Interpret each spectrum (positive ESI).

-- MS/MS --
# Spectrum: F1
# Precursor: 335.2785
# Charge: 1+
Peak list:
89.0597[100]
133.0859[41]
195.1227[33] <C8H19O5+>
71.0858[20] <C5H11+>
85.1013[19] <C6H13+>
57.0703[18] <C4H9+>
107.0703[8] <C4H11O3+>
151.0966[7] <C6H15O4+>
177.1122[7]
84.9598[2]
90.0630[2]
196.1260[1]
83.0855[1]
335.2804[1] <C18H39O5+ (precursor)>
73.0649[1]
99.1168[1]
[M+H]+ of C18H38O5; a weak lead is 2-[2-[2-(2-decoxyethoxy)ethoxy]ethoxy]ethanol, CCCCCCCCCCOCCOCCOCCOCCO or something close to it. Likely class: Organooxygen compounds. Estimated probability 0.70. Retention 6.2 min.
Ranked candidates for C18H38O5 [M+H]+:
  2-[2-[2-(2-decoxyethoxy)ethoxy]ethoxy]ethanol, CCCCCCCCCCOCCOCCOCCOCCO (0.70)
  something else (0.30)

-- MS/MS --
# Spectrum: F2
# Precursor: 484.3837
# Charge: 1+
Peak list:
89.0597[100] <C4H9O2+>
133.0859[63]
327.2011[17] <C14H31O8+>
177.1121[16] <C8H17O4+>
85.1013[16] <C6H13+>
71.0858[14] <C5H11+>
57.0704[11] <C4H9+>
467.3577[4] <C24H51O8+ (loss of NH3)>
87.0441[3]
283.1746[3]
141.1638[3]
239.1488[3]
221.1384[3]
73.0650[2]
99.1168[2]
117.0910[2]
90.0630[1]
83.0856[1]
273.2417[1]
134.0891[1]
131.0702[1]
447.3475[1]
195.1227[1]
[M+NH4]+ of C24H50O8; a weak lead is CCCCCCCCCCOCCOCCOCCOCCOCCOCCOCCO or something close to it. Likely class: Organooxygen compounds. Estimated probability 0.68. Retention 6.2 min.
Ranked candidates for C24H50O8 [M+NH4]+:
  CCCCCCCCCCOCCOCCOCCOCCOCCOCCOCCO (0.68)
  something else (0.32)

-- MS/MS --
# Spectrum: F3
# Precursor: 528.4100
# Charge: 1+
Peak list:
89.0597[100] <C4H9O2+>
133.0859[56]
85.1013[17] <C6H13+>
177.1121[16] <C8H17O4+>
71.0858[15] <C5H11+>
57.0703[12] <C4H9+>
371.2278[8] <C16H35O9+>
87.0441[5] <C4H7O2+>
73.0651[3]
141.1637[3]
221.1384[3]
117.0909[2]
99.1168[2]
511.3846[2]
131.0703[2]
283.1755[2]
327.2013[2]
90.0629[2]
83.0856[2]
134.0892[1]
239.1493[1]
273.2426[1]
447.3474[1]
Likely CCCCCCCCCCOCCOCCOCCOCCOCCOCCOCCOCCO or a close isomer (C26H54O9, [M+NH4]+). Likely class: Organooxygen compounds. Estimated probability 0.71. Retention 6.2 min.
Ranked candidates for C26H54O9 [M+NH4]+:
  CCCCCCCCCCOCCOCCOCCOCCOCCOCCOCCOCCO (0.71)
  something else (0.29)

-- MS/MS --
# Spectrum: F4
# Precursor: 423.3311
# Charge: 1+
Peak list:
89.0598[100] <C4H9O2+>
133.0860[45]
85.1013[19] <C6H13+>
71.0858[19] <C5H11+>
57.0704[17] <C4H9+>
177.1124[10] <C8H17O4+>
283.1750[6] <C12H27O7+>
73.0651[3]
239.1489[2]
83.0857[2]
87.0442[2]
107.0704[2]
195.1227[2]
117.0907[2]
90.0633[2]
363.1771[1]
99.1167[1]
141.1637[1]
151.0966[1]
81.0700[1]
135.1172[1]
165.0907[1]
[M+H]+ of C22H46O7; a weak lead is CCCCCCCCCCOCCOCCOCCOCCOCCOCCO or something close to it. Likely class: Organooxygen compounds. Estimated probability 0.60. Retention 6.2 min.
Ranked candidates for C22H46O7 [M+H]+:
  CCCCCCCCCCOCCOCCOCCOCCOCCOCCO (0.60)
  something else (0.40)

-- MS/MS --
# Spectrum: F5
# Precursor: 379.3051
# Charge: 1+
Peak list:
89.0598[100] <C4H9O2+>
133.0860[51]
71.0858[17] <C5H11+>
85.1013[17] <C6H13+>
239.1489[16] <C10H23O6+>
57.0704[15] <C4H9+>
177.1121[6] <C8H17O4+>
195.1229[4]
151.0966[4]
107.0703[2]
90.0630[2]
73.0651[2]
319.1885[1]
87.0441[1]
134.0893[1]
99.1168[1]
[M+H]+ of C20H42O6; a weak lead is 2-[2-[2-[2-(2-decoxyethoxy)ethoxy]ethoxy]ethoxy]ethanol, CCCCCCCCCCOCCOCCOCCOCCOCCO or something close to it. Likely class: Organooxygen compounds. Estimated probability 0.63. Retention 6.2 min.
Ranked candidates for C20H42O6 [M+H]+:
  2-[2-[2-[2-(2-decoxyethoxy)ethoxy]ethoxy]ethoxy]ethanol, CCCCCCCCCCOCCOCCOCCOCCOCCO (0.63)
  CCCCCCC(C)CCOCCOCCOCCOCCOCCO (0.03)
  something else (0.34)

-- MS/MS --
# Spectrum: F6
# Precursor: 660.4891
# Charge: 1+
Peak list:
89.0597[100] <C4H9O2+>
133.0860[49]
85.1013[21] <C6H13+>
71.0858[19] <C5H11+>
57.0704[15] <C4H9+>
177.1122[14] <C8H17O4+>
87.0441[10] <C4H7O2+>
73.0650[7] <C4H9O+>
117.0910[7] <C6H13O2+>
131.0703[3]
229.2163[3]
141.1638[3]
99.1168[3]
221.1384[2]
447.3459[2]
83.0856[2]
273.2421[2]
107.0703[2]
175.0963[2]
185.1900[2]
90.0629[1]
134.0893[1]
161.1173[1]
97.1012[1]
[M+NH4]+ of C32H66O12; a weak lead is CCCCCCCCCCOCCOCCOCCOCCOCCOCCOCCOCCOCCOCCOCCO or something close to it. Likely class: Organooxygen compounds. Estimated probability 0.61. Retention 6.2 min.
Ranked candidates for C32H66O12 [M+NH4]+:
  CCCCCCCCCCOCCOCCOCCOCCOCCOCCOCCOCCOCCOCCOCCO (0.61)
  something else (0.39)

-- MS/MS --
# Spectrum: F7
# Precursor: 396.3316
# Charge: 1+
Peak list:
89.0597[100] <C4H9O2+>
133.0859[65]
239.1489[47] <C10H23O6+>
85.1013[15] <C6H13+>
71.0858[14] <C5H11+>
57.0704[13] <C4H9+>
177.1122[9] <C8H17O4+>
379.3055[7] <C20H43O6+ (loss of NH3)>
151.0965[5] <C6H15O4+>
195.1227[4] <C8H19O5+>
85.0285[4] <C4H5O2+>
240.1522[2]
134.0893[2]
87.0442[2]
107.0703[2]
90.0631[2]
99.1166[1]
141.1636[1]
[M+NH4]+ of C20H42O6; a weak lead is 2-[2-[2-[2-(2-decoxyethoxy)ethoxy]ethoxy]ethoxy]ethanol, CCCCCCCCCCOCCOCCOCCOCCOCCO or something close to it. Likely class: Organooxygen compounds. Estimated probability 0.52. Retention 6.2 min.
Ranked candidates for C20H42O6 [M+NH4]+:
  2-[2-[2-[2-(2-decoxyethoxy)ethoxy]ethoxy]ethoxy]ethanol, CCCCCCCCCCOCCOCCOCCOCCOCCO (0.52)
  CCCCC(C)CCCCOCCOCCOCCOCCOCCO (0.06)
  CCCCCCC(C)CCOCCOCCOCCOCCOCCO (0.05)
  CC(C)CCCCCCCOCCOCCOCCOCCOCCO (0.04)
  CCCCCC(C)CCCOCCOCCOCCOCCOCCO (0.04)
  something else (0.29)

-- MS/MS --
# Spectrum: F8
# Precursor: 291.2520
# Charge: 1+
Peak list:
89.0598[100]
151.0966[40] <C6H15O4+>
57.0704[21] <C4H9+>
71.0858[20] <C5H11+>
85.1013[19] <C6H13+>
133.0860[11]
98.9753[6]
177.0070[5]
107.0703[5] <C4H11O3+>
116.9859[4]
95.0856[3]
81.0700[2]
147.1168[2]
90.0631[2]
121.1013[2]
134.9966[2]
195.0176[2]
93.0700[2]
119.0858[1]
107.0855[1]
67.0546[1]
190.0932[1]
105.0698[1]
109.1012[1]
[M+H]+ of C16H34O4; a weak lead is 2-[2-(2-decoxyethoxy)ethoxy]ethanol, CCCCCCCCCCOCCOCCOCCO or something close to it. Likely class: Organooxygen compounds. Estimated probability 0.70. Retention 6.2 min.
Ranked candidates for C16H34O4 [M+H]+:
  2-[2-(2-decoxyethoxy)ethoxy]ethanol, CCCCCCCCCCOCCOCCOCCO (0.70)
  2-[2-(2-decan-2-yloxyethoxy)ethoxy]ethanol, CCCCCCCCC(C)OCCOCCOCCO (0.07)
  something else (0.23)

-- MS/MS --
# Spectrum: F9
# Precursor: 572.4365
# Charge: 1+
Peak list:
89.0597[100] <C4H9O2+>
133.0859[57]
85.1013[18] <C6H13+>
71.0858[17] <C5H11+>
177.1121[16] <C8H17O4+>
57.0703[12] <C4H9+>
87.0441[6] <C4H7O2+>
415.2536[5] <C18H39O10+>
117.0910[4]
73.0650[3]
141.1638[3]
221.1384[3]
99.1168[3]
131.0703[2]
83.0856[2]
90.0630[2]
555.4103[2]
134.0891[2]
273.2422[2]
283.1748[1]
371.2274[1]
447.3455[1]
327.2017[1]
175.0961[1]
135.1015[1]
[M+NH4]+ of C28H58O10; a weak lead is CCCCCCCCCCOCCOCCOCCOCCOCCOCCOCCOCCOCCO or something close to it. Likely class: Organooxygen compounds. Estimated probability 0.54. Retention 6.2 min.
Ranked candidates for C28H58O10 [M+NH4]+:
  CCCCCCCCCCOCCOCCOCCOCCOCCOCCOCCOCCOCCO (0.54)
  CC(C)CCCCCCCOCCOCCOCCOCCOCCOCCOCCOCCOCCO (0.04)
  something else (0.42)

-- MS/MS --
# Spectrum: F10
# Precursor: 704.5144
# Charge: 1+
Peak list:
89.0597[100] <C4H9O2+>
133.0859[53]
85.1013[18] <C6H13+>
71.0858[16] <C5H11+>
177.1121[14] <C8H17O4+>
57.0704[12] <C4H9+>
87.0441[12] <C4H7O2+>
117.0910[5] <C6H13O2+>
73.0650[5] <C4H9O+>
131.0703[4]
141.1637[3]
221.1385[3]
99.1168[2]
447.3470[2]
83.0857[2]
175.0966[2]
90.0630[2]
107.0704[2]
273.2420[1]
134.0894[1]
161.1172[1]
135.1015[1]
[M+NH4]+ of C34H70O13; a weak lead is CCCCCCCCCCOCCOCCOCCOCCOCCOCCOCCOCCOCCOCCOCCOCCO or something close to it. Likely class: Organooxygen compounds. Estimated probability 0.58. Retention 6.2 min.
Ranked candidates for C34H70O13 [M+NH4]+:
  CCCCCCCCCCOCCOCCOCCOCCOCCOCCOCCOCCOCCOCCOCCOCCO (0.58)
  something else (0.42)

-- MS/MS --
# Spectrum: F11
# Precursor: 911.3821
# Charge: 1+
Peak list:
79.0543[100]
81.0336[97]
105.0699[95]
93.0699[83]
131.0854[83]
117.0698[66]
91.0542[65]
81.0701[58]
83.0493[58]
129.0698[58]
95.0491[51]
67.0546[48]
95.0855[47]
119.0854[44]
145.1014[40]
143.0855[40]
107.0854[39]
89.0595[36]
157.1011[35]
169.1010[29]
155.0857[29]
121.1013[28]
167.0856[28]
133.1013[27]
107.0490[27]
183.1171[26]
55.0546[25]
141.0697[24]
Low-mass fragments fit 169.1010 C13H13+, 157.1011 C12H13+, 155.0857 C12H11+, 145.1014 C11H13+, 143.0855 C11H11+, 141.0697 C11H9+, 131.0854 C10H11+, 129.0698 C10H9+, 119.0854 C9H11+, 117.0698 C9H9+, 107.0854 C8H11+, 105.0699 C8H9+, 95.0855 C7H11+, 93.0699 C7H9+, 91.0542 C7H7+, 89.0595 C4H9O2+, 83.0493 C5H7O+, 81.0701 C6H9+, 81.0336 C5H5O+, 79.0543 C6H7+, 67.0546 C5H7+, 55.0546 C4H7+. Formula: undetermined. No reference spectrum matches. Retention 6.1 min.

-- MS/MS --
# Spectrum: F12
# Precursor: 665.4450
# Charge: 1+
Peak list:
665.4449[100] <C32H66NaO12+ (precursor)>
89.0597[15] <C4H9O2+>
227.1797[12] <C17H23+>
133.0860[7]
228.1829[5]
87.0441[5] <C4H7O2+>
287.2001[5] <C19H27O2+>
67.0546[4] <C5H7+>
81.0701[4] <C6H9+>
95.0855[3] <C7H11+>
143.0856[3] <C11H11+>
93.0697[3] <C7H9+>
171.1169[3] <C13H15+>
129.0697[3] <C10H9+>
105.0699[3] <C8H9+>
73.0286[3] <C3H5O2+>
177.1122[3] <C8H17O4+>
71.0859[2] <C5H11+>
117.0698[2] <C9H9+>
91.0542[2] <C7H7+>
57.0703[2] <C4H9+>
157.1012[2] <C12H13+>
131.0854[2] <C10H11+>
69.0702[2] <C5H9+>
119.0856[2] <C9H11+>
79.0543[2] <C6H7+>
288.2051[2]
159.1167[2] <C12H15+>
[M+Na]+ of C32H66O12; a weak lead is CCCCCCCCCCOCCOCCOCCOCCOCCOCCOCCOCCOCCOCCOCCO or something close to it. Likely class: Organooxygen compounds. This ion alone may not settle the call. Estimated probability 0.56. Retention 6.2 min.

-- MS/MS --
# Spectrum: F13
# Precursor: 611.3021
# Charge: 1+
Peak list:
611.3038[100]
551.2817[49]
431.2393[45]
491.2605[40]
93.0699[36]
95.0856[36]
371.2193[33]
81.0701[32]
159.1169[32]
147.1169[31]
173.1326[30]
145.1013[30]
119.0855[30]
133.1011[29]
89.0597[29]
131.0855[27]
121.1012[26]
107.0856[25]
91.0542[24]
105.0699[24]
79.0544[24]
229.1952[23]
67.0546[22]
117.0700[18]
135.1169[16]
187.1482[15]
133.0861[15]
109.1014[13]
Neutral losses: C2H4O2 to 551.2817, C6H12O6 to 431.2393. Low-mass fragments fit 173.1326 C13H17+, 159.1169 C12H15+, 147.1169 C11H15+, 145.1013 C11H13+, 135.1169 C10H15+, 131.0855 C10H11+, 119.0855 C9H11+, 117.0700 C9H9+, 109.1014 C8H13+, 107.0856 C8H11+, 105.0699 C8H9+, 95.0856 C7H11+, 93.0699 C7H9+, 91.0542 C7H7+, 89.0597 C4H9O2+, 81.0701 C6H9+, 79.0544 C6H7+, 67.0546 C5H7+. Candidate ion formulas, none certain: C26H47N2O14+ (score 0.09, explains 100%). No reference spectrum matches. Retention 6.2 min.

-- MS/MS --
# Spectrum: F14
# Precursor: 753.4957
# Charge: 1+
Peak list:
753.4970[100] <C36H74NaO14+ (precursor)>
89.0598[18] <C4H9O2+>
93.0699[16] <C7H9+>
105.0699[14] <C8H9+>
145.1012[13] <C11H13+>
95.0856[13] <C7H11+>
91.0542[12] <C7H7+>
131.0856[12] <C10H11+>
79.0544[11] <C6H7+>
67.0546[11] <C5H7+>
133.1012[10]
81.0699[10] <C6H9+>
119.0857[10] <C9H11+>
129.0699[9] <C10H9+>
453.2617[9]
107.0854[8] <C8H11+>
117.0700[8] <C9H9+>
147.1170[8] <C11H15+>
171.1169[7] <C13H15+>
157.1011[7] <C12H13+>
133.0859[7]
159.1168[7] <C12H15+>
121.1014[7]
143.0854[7] <C11H11+>
253.1945[7] <C19H25+>
573.3053[6]
185.1323[6] <C14H17+>
393.2405[6]
Likely formula C36H74O14 ([M+Na]+, ion C36H74NaO14+). Likely class: Organooxygen compounds. This ion alone may not settle the call. Estimated probability 0.73. Retention 6.2 min.

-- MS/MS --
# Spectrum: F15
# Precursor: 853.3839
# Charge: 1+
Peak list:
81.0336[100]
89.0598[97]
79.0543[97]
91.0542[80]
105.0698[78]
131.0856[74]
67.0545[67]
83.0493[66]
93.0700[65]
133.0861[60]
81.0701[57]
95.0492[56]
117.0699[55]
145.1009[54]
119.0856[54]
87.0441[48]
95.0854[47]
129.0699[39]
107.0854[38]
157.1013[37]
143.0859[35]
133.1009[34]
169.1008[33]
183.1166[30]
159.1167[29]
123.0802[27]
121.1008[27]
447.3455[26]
Low-mass fragments fit 169.1008 C13H13+, 159.1167 C12H15+, 157.1013 C12H13+, 145.1009 C11H13+, 143.0859 C11H11+, 131.0856 C10H11+, 129.0699 C10H9+, 119.0856 C9H11+, 117.0699 C9H9+, 107.0854 C8H11+, 105.0698 C8H9+, 95.0854 C7H11+, 93.0700 C7H9+, 91.0542 C7H7+, 89.0598 C4H9O2+, 87.0441 C4H7O2+, 83.0493 C5H7O+, 81.0701 C6H9+, 79.0543 C6H7+, 67.0545 C5H7+. Formula: undetermined. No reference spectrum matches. Retention 6.1 min.

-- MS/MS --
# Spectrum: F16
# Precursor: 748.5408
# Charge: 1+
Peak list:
89.0597[100] <C4H9O2+>
133.0859[51]
85.1013[20] <C6H13+>
71.0858[18] <C5H11+>
57.0704[15] <C4H9+>
87.0441[14] <C4H7O2+>
177.1122[13] <C8H17O4+>
117.0910[6] <C6H13O2+>
73.0650[5] <C4H9O+>
131.0703[4]
141.1637[3]
221.1385[3]
99.1168[3]
447.3473[2]
83.0856[2]
90.0631[2]
134.0892[1]
175.0969[1]
107.0703[1]
311.2370[1]
97.1013[1]
161.1171[1]
273.2419[1]
135.1014[1]
[M+NH4]+ of C36H74O14; a weak lead is CCCCCCCCCCOCCOCCOCCOCCOCCOCCOCCOCCOCCOCCOCCOCCOCCO or something close to it. Likely class: Organooxygen compounds. Estimated probability 0.61. Retention 6.2 min.
Ranked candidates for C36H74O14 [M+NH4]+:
  CCCCCCCCCCOCCOCCOCCOCCOCCOCCOCCOCCOCCOCCOCCOCCOCCO (0.61)
  something else (0.39)

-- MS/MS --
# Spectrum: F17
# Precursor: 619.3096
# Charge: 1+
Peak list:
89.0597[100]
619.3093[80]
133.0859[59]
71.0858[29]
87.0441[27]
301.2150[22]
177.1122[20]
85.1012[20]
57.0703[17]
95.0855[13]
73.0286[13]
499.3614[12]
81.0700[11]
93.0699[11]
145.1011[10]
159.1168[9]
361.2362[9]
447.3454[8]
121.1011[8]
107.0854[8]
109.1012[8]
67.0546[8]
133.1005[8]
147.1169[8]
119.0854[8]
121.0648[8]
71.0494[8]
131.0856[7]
Candidate ion formulas, none certain: C33H47O11+ (score 0.56, explains 96%). The first would be C33H46O11 as [M+H]+. If C33H47O11+: fragments: 361.2362 C22H33O4+, 301.2150 C20H29O2+, 177.1122 C8H17O4+, 159.1168 C12H15+, 147.1169 C11H15+, 145.1011 C11H13+, 131.0856 C10H11+, 121.0648 C8H9O+, 119.0854 C9H11+, 109.1012 C8H13+, 107.0854 C8H11+, 95.0855 C7H11+, 93.0699 C7H9+, 89.0597 C4H9O2+, 87.0441 C4H7O2+, 85.1012 C6H13+, 81.0700 C6H9+, 73.0286 C3H5O2+, 71.0858 C5H11+, 71.0494 C4H7O+, 67.0546 C5H7+, 57.0703 C4H9+. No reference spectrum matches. Retention 6.1 min.

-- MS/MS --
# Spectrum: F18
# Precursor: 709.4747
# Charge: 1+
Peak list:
89.0598[100] <C4H9O2+>
709.4700[68] <C34H70NaO13+ (precursor)>
133.0861[52]
87.0442[36] <C4H7O2+>
93.0698[19] <C7H9+>
71.0859[18] <C5H11+>
177.1121[18] <C8H17O4+>
81.0699[17] <C6H9+>
57.0704[16] <C4H9+>
91.0543[14] <C7H7+>
95.0856[14] <C7H11+>
145.1012[14] <C11H13+>
133.1010[13]
73.0286[13] <C3H5O2+>
447.3442[12]
131.0856[12] <C10H11+>
105.0703[12] <C8H9+>
79.0545[12] <C6H7+>
119.0857[11] <C9H11+>
67.0546[11] <C5H7+>
107.0856[11] <C8H11+>
117.0698[10] <C9H9+>
529.2787[10]
73.0650[10] <C4H9O+>
85.1014[9] <C6H13+>
129.0701[9] <C10H9+>
159.1174[9] <C12H15+>
469.2560[9]
Likely formula C34H70O13 ([M+Na]+, ion C34H70NaO13+). This ion alone may not settle the call. Estimated probability 0.72. Retention 6.2 min.

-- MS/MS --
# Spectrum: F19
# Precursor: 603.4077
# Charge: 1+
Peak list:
603.4089[100] <C32H59O10+ (precursor)>
89.0598[31] <C4H9O2+>
133.0860[14]
57.0704[11] <C4H9+>
87.0441[8] <C4H7O2+>
81.0701[7] <C6H9+>
95.0855[7] <C7H11+>
119.0858[6] <C9H11+>
71.0859[6] <C5H11+>
227.1792[6] <C17H23+>
121.1011[6]
133.1009[6]
147.1168[6] <C11H15+>
145.1015[5] <C11H13+>
93.0699[5] <C7H9+>
105.0700[5] <C8H9+>
177.1126[5] <C8H17O4+>
107.0856[5] <C8H11+>
159.1165[5] <C12H15+>
287.2368[5] <C20H31O+>
131.0853[5] <C10H11+>
561.3622[5] <C29H53O10+ (loss of C3H6)>
269.2255[4] <C20H29+>
161.1325[4] <C12H17+>
109.1013[4] <C8H13+>
135.1169[4] <C10H15+>
187.1477[4] <C14H19+>
73.0287[4] <C3H5O2+>
Tentative composition C32H59O10+. This ion alone may not settle the call. Estimated probability 0.57. Retention 6.2 min.

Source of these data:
Organism or sample type: Homo sapiens
Mass spectrometer: Q Exactive
Study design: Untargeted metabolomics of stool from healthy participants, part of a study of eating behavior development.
Material: stool
Extract: ethanol-water (9:1)
Method: C18 RP-UHPLC, Q Exactive, positive mode
Clinical group: healthy
Project: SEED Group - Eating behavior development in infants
